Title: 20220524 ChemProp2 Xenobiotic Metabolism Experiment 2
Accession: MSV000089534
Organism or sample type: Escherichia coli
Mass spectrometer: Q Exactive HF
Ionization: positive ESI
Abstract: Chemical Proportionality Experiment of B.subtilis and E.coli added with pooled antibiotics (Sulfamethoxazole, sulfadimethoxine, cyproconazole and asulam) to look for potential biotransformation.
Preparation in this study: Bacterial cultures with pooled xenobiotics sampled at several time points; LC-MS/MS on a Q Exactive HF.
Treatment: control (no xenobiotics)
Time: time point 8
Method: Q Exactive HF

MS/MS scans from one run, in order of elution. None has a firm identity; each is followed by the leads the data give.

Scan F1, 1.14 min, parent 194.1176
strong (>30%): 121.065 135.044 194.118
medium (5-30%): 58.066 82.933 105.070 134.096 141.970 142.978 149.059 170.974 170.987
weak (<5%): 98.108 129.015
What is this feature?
Likely formula C11H15NO2 ([M+H]+, ion C11H16NO2+).
Fragment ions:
58.066 = C3H8N+
105.070 = C8H9+ loss of C3H7NO2
121.065 = C8H9O+ loss of C3H7NO
134.096 = C9H12N+ loss of C2H4O2
135.044 = C8H7O2+ loss of C3H9N
149.059 = C9H9O2+ loss of C2H7N
194.118 = C11H16NO2+ precursor

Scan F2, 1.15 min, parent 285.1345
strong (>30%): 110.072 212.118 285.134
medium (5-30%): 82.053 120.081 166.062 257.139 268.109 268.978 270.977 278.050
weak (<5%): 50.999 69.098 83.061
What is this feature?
[M+H]+ of C15H16N4O2; probably CYCLO(-HIS-PHE), O=C1NC(Cc2cnc[nH]2)C(=O)NC1Cc1ccccc1 or a near isomer.
Possible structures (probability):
CYCLO(-HIS-PHE), O=C1NC(Cc2cnc[nH]2)C(=O)NC1Cc1ccccc1 as [M+H]+ 0.70
Phe-his, NC(Cc1ccccc1)C(=O)NC(Cc1cnc[nH]1)C(=O)O as [M+H-H2O]+ 0.09
none of these 0.21
Fragment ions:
83.061 = C4H7N2+
110.072 = C5H8N3+
120.081 = C8H10N+
166.062 = C7H8N3O2+
212.118 = C13H14N3+ loss of C2H3NO2
285.134 = C15H17N4O2+ precursor

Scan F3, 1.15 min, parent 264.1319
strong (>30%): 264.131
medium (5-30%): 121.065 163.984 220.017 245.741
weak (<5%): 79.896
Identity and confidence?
Composition C11H19N3NaO3+; not identified further. Another ion of the same compound would help confirm this.

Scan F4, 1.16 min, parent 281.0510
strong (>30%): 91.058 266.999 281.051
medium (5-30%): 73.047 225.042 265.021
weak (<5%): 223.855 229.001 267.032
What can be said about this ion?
Reads as siloxane background ion.

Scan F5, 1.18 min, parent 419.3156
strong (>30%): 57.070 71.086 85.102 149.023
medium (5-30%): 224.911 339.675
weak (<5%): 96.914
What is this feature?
Likely formula C26H42O4 ([M+H]+, ion C26H43O4+).
Possible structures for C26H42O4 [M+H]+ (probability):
Diisononyl phthalate, CC(C)CCCCCCOC(=O)c1ccccc1C(=O)OCCCCCCC(C)C 0.30
Bis(3,5,5-trimethylhexyl) phthalate, CC(CCOC(=O)c1ccccc1C(=O)OCCC(C)CC(C)(C)C)CC(C)(C)C 0.05
bis(2,4-dimethylheptyl) benzene-1,2-dicarboxylate, CCCC(C)CC(C)COC(=O)c1ccccc1C(=O)OCC(C)CC(C)CCC 0.03
none of these 0.62
Fragment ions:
57.070 = C4H9+
71.086 = C5H11+
85.102 = C6H13+
149.023 = C8H5O3+

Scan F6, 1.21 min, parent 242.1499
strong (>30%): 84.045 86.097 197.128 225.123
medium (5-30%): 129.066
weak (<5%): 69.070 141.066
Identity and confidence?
Tentatively CC(C)CC1NC(=O)C(CCC(N)=O)NC1=O or a related isomer (C11H19N3O3, [M+H]+). Likely class: Carboxylic acids and derivatives.
Possible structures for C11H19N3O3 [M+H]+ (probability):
CC(C)CC1NC(=O)C(CCC(N)=O)NC1=O 0.64
3-(5-butan-2-yl-3,6-dioxopiperazin-2-yl)propanamide, CCC(C)C1NC(=O)C(CCC(N)=O)NC1=O (in silico) 0.03
none of these 0.33
Fragment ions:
84.045 = C4H6NO+
86.097 = C5H12N+
129.066 = C5H9N2O2+
141.066 = C6H9N2O2+
197.128 = C10H17N2O2+ loss of CH3NO
225.123 = C11H17N2O3+ loss of NH3

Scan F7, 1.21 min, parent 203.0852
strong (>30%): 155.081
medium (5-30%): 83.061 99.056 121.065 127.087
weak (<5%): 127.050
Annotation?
Likely formula C8H14N2O2S ([M+H]+, ion C8H15N2O2S+).
Possible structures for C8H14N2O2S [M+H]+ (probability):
3-methyl-6-(2-methylsulfanylethyl)piperazine-2,5-dione, CSCCC1NC(=O)C(C)NC1=O (in silico) 0.16
none of these 0.84
Fragment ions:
83.061 = C4H7N2+
99.056 = C4H7N2O+
121.065 = C8H9O+ loss of H6N2OS
127.087 = C6H11N2O+ loss of C2H4OS
155.081 = C7H11N2O2+ loss of CH4S

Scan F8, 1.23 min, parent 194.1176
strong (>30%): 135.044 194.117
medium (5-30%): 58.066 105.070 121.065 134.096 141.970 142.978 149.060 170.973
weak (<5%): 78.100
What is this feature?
Likely formula C11H15NO2 ([M+H]+, ion C11H16NO2+).
Fragment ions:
58.066 = C3H8N+
105.070 = C8H9+ loss of C3H7NO2
121.065 = C8H9O+ loss of C3H7NO
134.096 = C9H12N+ loss of C2H4O2
135.044 = C8H7O2+ loss of C3H9N
149.060 = C9H9O2+ loss of C2H7N
194.117 = C11H16NO2+ precursor

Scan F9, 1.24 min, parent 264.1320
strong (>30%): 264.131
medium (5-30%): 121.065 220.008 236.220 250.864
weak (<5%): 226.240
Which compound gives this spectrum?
Composition C11H19N3NaO3+; not identified further. Another ion of the same compound would help confirm this.

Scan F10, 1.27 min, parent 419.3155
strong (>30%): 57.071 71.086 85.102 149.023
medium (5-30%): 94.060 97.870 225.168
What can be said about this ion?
Likely formula C26H42O4 ([M+H]+, ion C26H43O4+). Likely class: Benzene and substituted derivatives.
Possible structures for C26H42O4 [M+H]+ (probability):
Diisononyl phthalate, CC(C)CCCCCCOC(=O)c1ccccc1C(=O)OCCCCCCC(C)C 0.30
Bis(3,5,5-trimethylhexyl) phthalate, CC(CCOC(=O)c1ccccc1C(=O)OCCC(C)CC(C)(C)C)CC(C)(C)C 0.05
bis(2,4-dimethylheptyl) benzene-1,2-dicarboxylate, CCCC(C)CC(C)COC(=O)c1ccccc1C(=O)OCC(C)CC(C)CCC 0.03
none of these 0.62
Fragment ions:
57.071 = C4H9+
71.086 = C5H11+
85.102 = C6H13+
149.023 = C8H5O3+

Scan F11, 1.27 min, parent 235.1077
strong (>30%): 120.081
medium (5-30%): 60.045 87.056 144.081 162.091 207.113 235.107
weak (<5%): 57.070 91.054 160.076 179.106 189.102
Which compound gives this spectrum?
Tentatively CYCLO(-PHE-SER), O=C1NC(Cc2ccccc2)C(=O)NC1CO or a related isomer (C12H14N2O3, [M+H]+). Likely class: Carboxylic acids and derivatives.
Possible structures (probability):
CYCLO(-PHE-SER), O=C1NC(Cc2ccccc2)C(=O)NC1CO as [M+H]+ 0.62
Ser-phe, NC(CO)C(=O)NC(Cc1ccccc1)C(=O)O as [M+H-H2O]+ 0.06
none of these 0.32
Fragment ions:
57.070 = C4H9+
60.045 = C2H6NO+
87.056 = C3H7N2O+
91.054 = C7H7+
120.081 = C8H10N+
144.081 = C10H10N+ loss of C2H5NO3
162.091 = C10H12NO+ loss of C2H3NO2
179.106 = C11H15O2+ loss of CN2O
189.102 = C11H13N2O+ loss of CH2O2
207.113 = C11H15N2O2+ loss of CO
235.107 = C12H15N2O3+ precursor

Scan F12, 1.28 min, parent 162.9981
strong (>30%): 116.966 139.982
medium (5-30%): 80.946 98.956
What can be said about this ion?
Reads as inorganic or metal-containing ion.

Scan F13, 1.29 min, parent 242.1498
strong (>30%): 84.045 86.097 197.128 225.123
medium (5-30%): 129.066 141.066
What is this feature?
Tentatively CC(C)CC1NC(=O)C(CCC(N)=O)NC1=O or a related isomer (C11H19N3O3, [M+H]+).
Possible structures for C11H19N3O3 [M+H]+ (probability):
CC(C)CC1NC(=O)C(CCC(N)=O)NC1=O 0.64
3-(5-butan-2-yl-3,6-dioxopiperazin-2-yl)propanamide, CCC(C)C1NC(=O)C(CCC(N)=O)NC1=O (in silico) 0.03
none of these 0.33
Fragment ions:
84.045 = C4H6NO+
86.097 = C5H12N+
129.066 = C5H9N2O2+
141.066 = C6H9N2O2+
197.128 = C10H17N2O2+ loss of CH3NO
225.123 = C11H17N2O3+ loss of NH3

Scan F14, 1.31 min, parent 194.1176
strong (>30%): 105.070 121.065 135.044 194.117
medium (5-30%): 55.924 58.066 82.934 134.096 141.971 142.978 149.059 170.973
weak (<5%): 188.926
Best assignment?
Likely formula C11H15NO2 ([M+H]+, ion C11H16NO2+).
Fragment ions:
58.066 = C3H8N+
105.070 = C8H9+ loss of C3H7NO2
121.065 = C8H9O+ loss of C3H7NO
134.096 = C9H12N+ loss of C2H4O2
135.044 = C8H7O2+ loss of C3H9N
149.059 = C9H9O2+ loss of C2H7N
194.117 = C11H16NO2+ precursor

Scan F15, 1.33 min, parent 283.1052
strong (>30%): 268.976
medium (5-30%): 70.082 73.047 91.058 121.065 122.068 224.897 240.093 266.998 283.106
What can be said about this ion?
Composition C14H16N2NaO3+; not identified further. Another ion of the same compound would help confirm this. Much of the strong signal is not assigned to this ion.

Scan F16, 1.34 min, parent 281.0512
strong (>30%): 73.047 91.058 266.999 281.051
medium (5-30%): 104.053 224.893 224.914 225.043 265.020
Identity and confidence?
Reads as siloxane background ion.

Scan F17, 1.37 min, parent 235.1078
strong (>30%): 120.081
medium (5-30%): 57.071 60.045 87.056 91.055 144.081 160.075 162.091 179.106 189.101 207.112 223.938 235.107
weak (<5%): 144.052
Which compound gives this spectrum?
Tentatively CYCLO(-PHE-SER), O=C1NC(Cc2ccccc2)C(=O)NC1CO or a related isomer (C12H14N2O3, [M+H]+). Likely class: Carboxylic acids and derivatives.
Possible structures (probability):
CYCLO(-PHE-SER), O=C1NC(Cc2ccccc2)C(=O)NC1CO as [M+H]+ 0.61
Ser-phe, NC(CO)C(=O)NC(Cc1ccccc1)C(=O)O as [M+H-H2O]+ 0.06
none of these 0.33
Fragment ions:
57.071 = C4H9+
60.045 = C2H6NO+
87.056 = C3H7N2O+
91.055 = C7H7+
120.081 = C8H10N+
144.081 = C10H10N+ loss of C2H5NO3
160.075 = C10H10NO+ loss of C2H5NO2
162.091 = C10H12NO+ loss of C2H3NO2
179.106 = C11H15O2+ loss of CN2O
207.112 = C11H15N2O2+ loss of CO
235.107 = C12H15N2O3+ precursor

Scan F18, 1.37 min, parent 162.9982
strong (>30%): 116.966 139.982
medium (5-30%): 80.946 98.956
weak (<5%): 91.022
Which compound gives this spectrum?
Reads as inorganic or metal-containing ion.

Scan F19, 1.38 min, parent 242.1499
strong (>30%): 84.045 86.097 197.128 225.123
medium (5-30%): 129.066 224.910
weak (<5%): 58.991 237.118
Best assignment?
Tentatively CC(C)CC1NC(=O)C(CCC(N)=O)NC1=O or a related isomer (C11H19N3O3, [M+H]+).
Possible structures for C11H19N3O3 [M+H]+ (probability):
CC(C)CC1NC(=O)C(CCC(N)=O)NC1=O 0.63
3-(5-butan-2-yl-3,6-dioxopiperazin-2-yl)propanamide, CCC(C)C1NC(=O)C(CCC(N)=O)NC1=O (in silico) 0.03
none of these 0.34
Fragment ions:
84.045 = C4H6NO+
86.097 = C5H12N+
129.066 = C5H9N2O2+
197.128 = C10H17N2O2+ loss of CH3NO
225.123 = C11H17N2O3+ loss of NH3

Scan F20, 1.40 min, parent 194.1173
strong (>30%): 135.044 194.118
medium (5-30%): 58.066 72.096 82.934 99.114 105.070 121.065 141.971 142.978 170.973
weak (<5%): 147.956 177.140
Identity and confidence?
Likely formula C11H15NO2 ([M+H]+, ion C11H16NO2+). A better scan would help confirm this.
Possible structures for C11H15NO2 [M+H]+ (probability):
3,4-Methylenedioxy-N-methylamphetamine (MDMA), CNC(C)Cc1ccc2c(c1)OCO2 0.14
none of these 0.86
Fragment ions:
58.066 = C3H8N+
105.070 = C8H9+ loss of C3H7NO2
121.065 = C8H9O+ loss of C3H7NO
135.044 = C8H7O2+ loss of C3H9N
194.118 = C11H16NO2+ precursor

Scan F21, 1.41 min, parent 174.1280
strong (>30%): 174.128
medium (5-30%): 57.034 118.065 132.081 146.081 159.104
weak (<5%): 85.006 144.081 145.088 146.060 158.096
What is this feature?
[M+H]+ of C12H15N, probably 2,2,4-Trimethyl-1,2-dihydroquinoline, CC1=CC(C)(C)Nc2ccccc21.
Possible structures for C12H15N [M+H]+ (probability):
2,2,4-Trimethyl-1,2-dihydroquinoline, CC1=CC(C)(C)Nc2ccccc21 0.77
none of these 0.23
Fragment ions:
118.065 = C8H8N+ loss of C4H8
132.081 = C9H10N+ loss of C3H6
144.081 = C10H10N+ loss of C2H6
145.088 = C10H11N+•
158.096 = C11H12N+ loss of CH4
159.104 = C11H13N+•
174.128 = C12H16N+ precursor

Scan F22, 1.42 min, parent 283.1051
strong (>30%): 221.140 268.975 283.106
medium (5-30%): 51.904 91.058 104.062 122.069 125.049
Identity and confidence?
Composition C14H16N2NaO3+; not identified further. Another ion of the same compound would help confirm this. Much of the strong signal is not assigned to this ion.

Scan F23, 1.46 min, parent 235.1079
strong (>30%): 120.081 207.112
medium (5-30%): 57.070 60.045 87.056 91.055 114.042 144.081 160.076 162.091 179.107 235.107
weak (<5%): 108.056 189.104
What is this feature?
Tentatively CYCLO(-PHE-SER), O=C1NC(Cc2ccccc2)C(=O)NC1CO or a related isomer (C12H14N2O3, [M+H]+).
Possible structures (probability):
CYCLO(-PHE-SER), O=C1NC(Cc2ccccc2)C(=O)NC1CO as [M+H]+ 0.61
Ser-phe, NC(CO)C(=O)NC(Cc1ccccc1)C(=O)O as [M+H-H2O]+ 0.06
none of these 0.33
Fragment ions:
57.070 = C4H9+
60.045 = C2H6NO+
87.056 = C3H7N2O+
91.055 = C7H7+
120.081 = C8H10N+
144.081 = C10H10N+ loss of C2H5NO3
160.076 = C10H10NO+ loss of C2H5NO2
162.091 = C10H12NO+ loss of C2H3NO2
179.107 = C11H15O2+ loss of CN2O
207.112 = C11H15N2O2+ loss of CO
235.107 = C12H15N2O3+ precursor

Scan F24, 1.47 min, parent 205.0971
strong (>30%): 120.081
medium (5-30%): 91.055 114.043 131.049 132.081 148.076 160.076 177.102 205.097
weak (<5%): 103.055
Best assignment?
Tentatively O=C1CNC(=O)C(Cc2ccccc2)N1 or a related isomer (C11H12N2O2, [M+H]+).
Possible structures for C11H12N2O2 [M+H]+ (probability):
O=C1CNC(=O)C(Cc2ccccc2)N1 0.58
none of these 0.42
Fragment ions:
91.055 = C7H7+
120.081 = C8H10N+ loss of C3H3NO2
131.049 = C9H7O+ loss of C2H6N2O
132.081 = C9H10N+ loss of C2H3NO2
148.076 = C9H10NO+ loss of C2H3NO
160.076 = C10H10NO+ loss of CH3NO
177.102 = C10H13N2O+ loss of CO
205.097 = C11H13N2O2+ precursor

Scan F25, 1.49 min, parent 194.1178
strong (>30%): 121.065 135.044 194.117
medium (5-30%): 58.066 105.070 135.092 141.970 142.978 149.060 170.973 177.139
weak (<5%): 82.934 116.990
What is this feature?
Likely formula C11H15NO2 ([M+H]+, ion C11H16NO2+).
Fragment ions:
58.066 = C3H8N+
105.070 = C8H9+ loss of C3H7NO2
121.065 = C8H9O+ loss of C3H7NO
135.044 = C8H7O2+ loss of C3H9N
149.060 = C9H9O2+ loss of C2H7N
194.117 = C11H16NO2+ precursor

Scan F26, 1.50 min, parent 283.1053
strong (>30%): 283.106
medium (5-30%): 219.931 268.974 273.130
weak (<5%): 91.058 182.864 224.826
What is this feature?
Composition C14H16N2NaO3+; not identified further. Another ion of the same compound would help confirm this.

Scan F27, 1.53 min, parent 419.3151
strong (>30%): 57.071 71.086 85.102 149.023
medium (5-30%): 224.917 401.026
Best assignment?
Likely formula C26H42O4 ([M+H]+, ion C26H43O4+).
Possible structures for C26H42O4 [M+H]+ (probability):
Diisononyl phthalate, CC(C)CCCCCCOC(=O)c1ccccc1C(=O)OCCCCCCC(C)C 0.30
Bis(3,5,5-trimethylhexyl) phthalate, CC(CCOC(=O)c1ccccc1C(=O)OCCC(C)CC(C)(C)C)CC(C)(C)C 0.05
bis(2,4-dimethylheptyl) benzene-1,2-dicarboxylate, CCCC(C)CC(C)COC(=O)c1ccccc1C(=O)OCC(C)CC(C)CCC 0.03
none of these 0.62
Fragment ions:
57.071 = C4H9+
71.086 = C5H11+
85.102 = C6H13+
149.023 = C8H5O3+

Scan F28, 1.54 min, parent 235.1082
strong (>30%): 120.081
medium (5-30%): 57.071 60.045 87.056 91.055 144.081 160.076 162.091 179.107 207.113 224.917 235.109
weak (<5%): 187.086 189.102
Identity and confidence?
Tentatively CYCLO(-PHE-SER), O=C1NC(Cc2ccccc2)C(=O)NC1CO or a related isomer (C12H14N2O3, [M+H]+).
Possible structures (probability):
CYCLO(-PHE-SER), O=C1NC(Cc2ccccc2)C(=O)NC1CO as [M+H]+ 0.61
Ser-phe, NC(CO)C(=O)NC(Cc1ccccc1)C(=O)O as [M+H-H2O]+ 0.06
none of these 0.33
Fragment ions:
57.071 = C4H9+
60.045 = C2H6NO+
87.056 = C3H7N2O+
91.055 = C7H7+
120.081 = C8H10N+
144.081 = C10H10N+ loss of C2H5NO3
160.076 = C10H10NO+ loss of C2H5NO2
162.091 = C10H12NO+ loss of C2H3NO2
179.107 = C11H15O2+ loss of CN2O
187.086 = C11H11N2O+ loss of CH4O2
189.102 = C11H13N2O+ loss of CH2O2
207.113 = C11H15N2O2+ loss of CO
235.109 = C12H15N2O3+ precursor

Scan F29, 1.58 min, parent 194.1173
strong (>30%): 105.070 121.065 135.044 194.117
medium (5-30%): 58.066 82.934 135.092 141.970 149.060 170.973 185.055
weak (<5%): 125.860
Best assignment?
Likely formula C11H15NO2 ([M+H]+, ion C11H16NO2+).
Fragment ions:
58.066 = C3H8N+
105.070 = C8H9+ loss of C3H7NO2
121.065 = C8H9O+ loss of C3H7NO
135.044 = C8H7O2+ loss of C3H9N
149.060 = C9H9O2+ loss of C2H7N
194.117 = C11H16NO2+ precursor
